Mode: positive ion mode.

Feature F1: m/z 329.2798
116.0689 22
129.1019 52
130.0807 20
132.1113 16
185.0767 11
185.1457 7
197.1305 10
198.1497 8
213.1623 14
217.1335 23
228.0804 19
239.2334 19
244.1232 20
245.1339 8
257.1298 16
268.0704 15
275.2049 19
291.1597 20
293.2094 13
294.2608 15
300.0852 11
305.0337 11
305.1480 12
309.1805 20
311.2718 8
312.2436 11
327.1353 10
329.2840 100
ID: Precursor loses H2O to 311.2718. By mass alone: 116.0689 C5H10NO2+. Formula: undetermined. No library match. Eluted at 4.5 min.

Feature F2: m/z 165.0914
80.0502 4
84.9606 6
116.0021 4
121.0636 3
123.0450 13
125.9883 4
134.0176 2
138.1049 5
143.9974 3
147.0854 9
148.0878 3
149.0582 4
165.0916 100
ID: Ion formula probably C10H13O2+. Eluted at 4.6 min.

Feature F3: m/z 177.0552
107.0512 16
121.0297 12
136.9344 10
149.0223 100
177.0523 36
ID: [M+H-H2O]+ of C10H10O4; best candidate, uncertain: Monoethyl phthalate, CCOC(=O)c1ccccc1C(=O)O. A better scan would help confirm this. Eluted at 4.7 min.
Ranked candidates for C10H10O4 [M+H-H2O]+: Monoethyl phthalate, CCOC(=O)c1ccccc1C(=O)O: 55% | other: 45%
Assigned peaks: m/z 121.0297 C7H5O2+ loss of C3H4O | m/z 149.0223 C8H5O3+ loss of C2H4 | m/z 177.0523 C10H9O3+ (precursor)

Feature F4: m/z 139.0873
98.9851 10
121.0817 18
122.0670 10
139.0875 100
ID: The ion is C7H11N2O+. A better scan would help confirm this. Eluted at 4.3 min.

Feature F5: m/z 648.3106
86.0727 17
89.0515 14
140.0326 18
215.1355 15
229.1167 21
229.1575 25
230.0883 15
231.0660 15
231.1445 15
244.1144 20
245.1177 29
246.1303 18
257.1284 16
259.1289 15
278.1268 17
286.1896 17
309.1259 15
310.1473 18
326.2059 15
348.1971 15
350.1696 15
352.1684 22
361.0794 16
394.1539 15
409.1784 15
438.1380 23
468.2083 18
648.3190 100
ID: C31H43N7NaO7+; most likely C31H43N7O7 as [M+Na]+. No structure assigned. Another ion of the same compound would help confirm this. Eluted at 4.4 min.
Assigned peaks: m/z 215.1355 C8H20N2NaO3+

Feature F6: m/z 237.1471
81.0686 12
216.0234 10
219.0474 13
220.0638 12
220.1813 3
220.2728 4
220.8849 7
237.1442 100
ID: Ion formula probably C12H22NaO3+. Another ion of the same compound would help confirm this. Eluted at 4.4 min.

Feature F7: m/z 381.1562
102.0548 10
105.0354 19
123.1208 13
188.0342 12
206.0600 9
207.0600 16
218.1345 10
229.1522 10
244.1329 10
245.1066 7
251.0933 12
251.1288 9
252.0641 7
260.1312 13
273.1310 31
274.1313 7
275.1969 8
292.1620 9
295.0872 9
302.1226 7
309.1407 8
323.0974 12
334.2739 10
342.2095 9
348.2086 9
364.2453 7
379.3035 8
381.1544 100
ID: By mass alone: 102.0548 C4H8NO2+. Formula: undetermined. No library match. Eluted at 4.5 min.

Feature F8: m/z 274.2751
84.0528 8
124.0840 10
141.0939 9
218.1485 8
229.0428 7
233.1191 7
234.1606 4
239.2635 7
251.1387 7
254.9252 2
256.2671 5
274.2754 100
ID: Ion formula probably C16H36NO2+. A better scan would help confirm this. Eluted at 4.7 min.

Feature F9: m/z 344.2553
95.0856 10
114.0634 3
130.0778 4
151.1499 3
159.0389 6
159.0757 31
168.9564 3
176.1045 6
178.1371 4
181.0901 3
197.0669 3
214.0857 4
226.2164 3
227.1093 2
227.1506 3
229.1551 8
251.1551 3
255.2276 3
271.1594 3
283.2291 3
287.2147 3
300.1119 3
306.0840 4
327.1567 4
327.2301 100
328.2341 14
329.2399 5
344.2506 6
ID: Precursor loses NH3 to 327.2301. Ranked ion formulas (unconfirmed): C17H34N3O4+ (76% of fragment height). The first would be C17H33N3O4 as [M+H]+. Assuming C17H34N3O4+: assigned ions: 327.2301 C17H31N2O4+, 229.1551 C11H21N2O3+, 159.0757 C6H11N2O3+, 159.0389 C5H7N2O4+, 95.0856 C7H11+. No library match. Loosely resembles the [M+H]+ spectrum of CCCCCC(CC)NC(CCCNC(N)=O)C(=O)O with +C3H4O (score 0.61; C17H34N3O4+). Eluted at 4.5 min.

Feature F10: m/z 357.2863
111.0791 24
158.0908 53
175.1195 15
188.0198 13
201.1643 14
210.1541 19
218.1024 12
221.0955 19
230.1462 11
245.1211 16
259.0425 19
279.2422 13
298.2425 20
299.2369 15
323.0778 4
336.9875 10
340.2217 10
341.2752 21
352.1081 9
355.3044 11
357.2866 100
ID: Ion formula probably C18H37N4O3+. A better scan would help confirm this. Eluted at 4.6 min.

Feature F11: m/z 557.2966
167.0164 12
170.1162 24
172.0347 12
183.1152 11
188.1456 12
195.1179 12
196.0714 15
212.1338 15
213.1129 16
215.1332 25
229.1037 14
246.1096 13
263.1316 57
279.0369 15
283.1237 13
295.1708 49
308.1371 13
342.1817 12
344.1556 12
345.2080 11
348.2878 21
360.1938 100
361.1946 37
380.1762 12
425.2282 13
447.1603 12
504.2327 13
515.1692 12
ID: C29H41N4O7+; most likely C29H40N4O7 as [M+H]+. No structure assigned. A better scan would help confirm this. Eluted at 4.5 min.
Assigned peaks: m/z 170.1162 C9H16NO2+ | m/z 172.0347 C5H6N3O4+ | m/z 183.1152 C14H15+ | m/z 195.1179 C15H15+ | m/z 196.0714 C8H10N3O3+ | m/z 229.1037 C6H17N2O7+ | m/z 295.1708 C20H23O2+ | m/z 308.1371 C18H18N3O2+ | m/z 342.1817 C19H24N3O3+

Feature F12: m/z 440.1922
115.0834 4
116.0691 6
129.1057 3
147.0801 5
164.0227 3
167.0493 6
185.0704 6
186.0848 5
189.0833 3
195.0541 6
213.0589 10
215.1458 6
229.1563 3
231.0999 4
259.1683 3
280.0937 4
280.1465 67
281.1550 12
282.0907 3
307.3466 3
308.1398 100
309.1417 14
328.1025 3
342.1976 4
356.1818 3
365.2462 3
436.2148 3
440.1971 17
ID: C22H26N5O5+; most likely C22H25N5O5 as [M+H]+. No structure assigned. A better scan would help confirm this. Eluted at 4.4 min.
Ranked candidates for C22H25N5O5 [M+H]+: CC(C)CC(NC(=O)c1cc2c(cn1)[nH]c1ccccc12)C(=O)NC(CC(N)=O)C(=O)O (in silico): 13% | other: 87%
Assigned peaks: m/z 147.0801 C10H11O+ | m/z 167.0493 C12H7O+ | m/z 185.0704 C11H9N2O+ | m/z 195.0541 C12H7N2O+ | m/z 280.1465 C17H18N3O+ | m/z 281.1550 C19H21O2+ | m/z 308.1398 C18H18N3O2+ | m/z 440.1971 C22H26N5O5+ (precursor)

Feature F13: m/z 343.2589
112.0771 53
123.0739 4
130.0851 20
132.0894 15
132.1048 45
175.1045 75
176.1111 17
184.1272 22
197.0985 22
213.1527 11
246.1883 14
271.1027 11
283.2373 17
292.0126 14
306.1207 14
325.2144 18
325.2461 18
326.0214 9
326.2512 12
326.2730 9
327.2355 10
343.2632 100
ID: Precursor loses H2O to 325.2461, C2H4O2 to 283.2373. Formula: undetermined. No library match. Eluted at 4.7 min.

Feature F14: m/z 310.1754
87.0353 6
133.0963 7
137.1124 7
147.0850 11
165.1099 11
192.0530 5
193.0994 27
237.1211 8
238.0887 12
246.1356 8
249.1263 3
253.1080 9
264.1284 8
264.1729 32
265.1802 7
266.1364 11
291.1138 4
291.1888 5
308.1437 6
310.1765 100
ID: Ion formula probably C15H24N3O4+. Another ion of the same compound would help confirm this. Eluted at 4.4 min.
Assigned peaks: m/z 133.0963 C5H13N2O2+ | m/z 237.1211 C12H17N2O3+ loss of C3H7NO | m/z 264.1729 C14H22N3O2+ loss of CH2O2 | m/z 266.1364 C14H20NO4+ loss of CH4N2 | m/z 310.1765 C15H24N3O4+ (precursor)

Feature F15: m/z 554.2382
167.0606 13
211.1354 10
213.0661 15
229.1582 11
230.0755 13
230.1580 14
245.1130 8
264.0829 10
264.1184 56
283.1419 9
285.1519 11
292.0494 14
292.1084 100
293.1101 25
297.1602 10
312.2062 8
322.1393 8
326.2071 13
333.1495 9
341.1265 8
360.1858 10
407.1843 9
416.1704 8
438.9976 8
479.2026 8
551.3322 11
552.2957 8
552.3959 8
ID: Ranked ion formulas (unconfirmed): C27H40NO9S+ (92% of fragment height). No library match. Eluted at 4.5 min.

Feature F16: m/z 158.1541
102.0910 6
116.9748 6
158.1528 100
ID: The ion is C9H20NO+. A better scan would help confirm this. Eluted at 4.4 min.

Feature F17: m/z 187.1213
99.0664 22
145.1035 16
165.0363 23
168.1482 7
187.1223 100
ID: The ion is C10H16N2Na+. Another ion of the same compound would help confirm this. Eluted at 4.3 min.

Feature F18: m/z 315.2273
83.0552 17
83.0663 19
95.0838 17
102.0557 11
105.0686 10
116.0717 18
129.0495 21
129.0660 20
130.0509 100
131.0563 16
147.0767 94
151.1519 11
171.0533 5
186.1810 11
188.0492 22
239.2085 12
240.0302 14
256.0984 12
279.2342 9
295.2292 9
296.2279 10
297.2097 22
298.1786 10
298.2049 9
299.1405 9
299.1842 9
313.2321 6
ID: By mass alone: 116.0717 C5H10NO2+, 102.0557 C4H8NO2+. Formula: undetermined. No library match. Eluted at 4.5 min.

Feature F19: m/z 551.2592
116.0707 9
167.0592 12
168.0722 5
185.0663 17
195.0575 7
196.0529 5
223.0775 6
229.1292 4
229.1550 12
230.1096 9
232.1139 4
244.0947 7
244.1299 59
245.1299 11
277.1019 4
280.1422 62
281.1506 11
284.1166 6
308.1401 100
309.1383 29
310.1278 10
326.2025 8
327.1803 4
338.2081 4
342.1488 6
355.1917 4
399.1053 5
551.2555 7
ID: C28H35N6O6+; most likely C28H34N6O6 as [M+H]+. No structure assigned. Likely class: Carboxylic acids and derivatives. A better scan would help confirm this. Eluted at 4.5 min.
Assigned peaks: m/z 116.0707 C5H10NO2+ | m/z 167.0592 C11H7N2+ | m/z 185.0663 C6H9N4O3+ | m/z 229.1292 C9H17N4O3+ | m/z 229.1550 C11H21N2O3+ | m/z 232.1139 C17H14N+ | m/z 309.1383 C22H17N2+ | m/z 342.1488 C23H20NO2+ | m/z 399.1053 C17H15N6O6+ | m/z 551.2555 C28H35N6O6+ (precursor)

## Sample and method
Sample origin: Staphylococcus epidermidis
Mass spectrometer: maXis
Material: bacterial culture supernatant extract
Medium: Tryptic Soy Broth
Setting: healthy human skin isolate
Extract: methanol
Title: Staphylococcus healthy skin isolates
